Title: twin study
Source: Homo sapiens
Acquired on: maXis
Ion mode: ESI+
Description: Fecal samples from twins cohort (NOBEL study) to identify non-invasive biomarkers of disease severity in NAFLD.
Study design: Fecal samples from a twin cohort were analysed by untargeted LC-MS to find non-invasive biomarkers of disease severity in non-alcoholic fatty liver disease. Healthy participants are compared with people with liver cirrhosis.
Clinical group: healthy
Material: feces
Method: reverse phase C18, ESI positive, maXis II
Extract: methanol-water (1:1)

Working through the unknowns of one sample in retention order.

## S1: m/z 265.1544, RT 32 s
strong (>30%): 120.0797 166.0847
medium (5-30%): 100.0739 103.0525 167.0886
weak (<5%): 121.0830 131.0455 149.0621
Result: C14H21N2O3+; most likely C14H20N2O3 as [M+H]+. No structure assigned. A better scan would help confirm this.
Assigned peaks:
m/z 166.0847 C9H12NO2+
m/z 120.0797 C8H10N+
Possible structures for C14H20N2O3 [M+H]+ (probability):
2-(5-aminopentanoylamino)-3-phenylpropanoic acid, NCCCCC(=O)NC(Cc1ccccc1)C(=O)O (0.14)
2-(butan-2-ylcarbamoylamino)-3-phenylpropanoic acid, CCC(C)NC(=O)NC(Cc1ccccc1)C(=O)O (0.04)
Valylphenylalanine, CC(C)C(N)C(=O)NC(Cc1ccccc1)C(=O)O (0.03)
other (0.79)

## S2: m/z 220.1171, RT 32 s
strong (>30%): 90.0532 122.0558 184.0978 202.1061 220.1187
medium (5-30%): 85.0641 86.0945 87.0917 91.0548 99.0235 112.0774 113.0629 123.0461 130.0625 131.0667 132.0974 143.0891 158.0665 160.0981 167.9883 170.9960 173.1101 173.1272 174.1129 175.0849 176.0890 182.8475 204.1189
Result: Mass differences fit H2O to 202.1061. Low-mass fragments fit 87.0917 C4H11N2+.

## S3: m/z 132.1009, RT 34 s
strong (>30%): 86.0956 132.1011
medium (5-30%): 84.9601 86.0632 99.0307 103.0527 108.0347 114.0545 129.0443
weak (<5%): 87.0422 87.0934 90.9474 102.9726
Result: C6H14NO2+; most likely C6H13NO2 as [M+H]+. No structure assigned. A better scan would help confirm this.
Assigned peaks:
m/z 132.1011 C6H14NO2+ (precursor)
m/z 86.0956 C5H12N+
Possible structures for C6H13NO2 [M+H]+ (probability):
2-(propylamino)propanoic acid, CCCNC(C)C(=O)O (0.08)
Leucine, CC(C)CC(N)C(=O)O (0.07)
other (0.85)
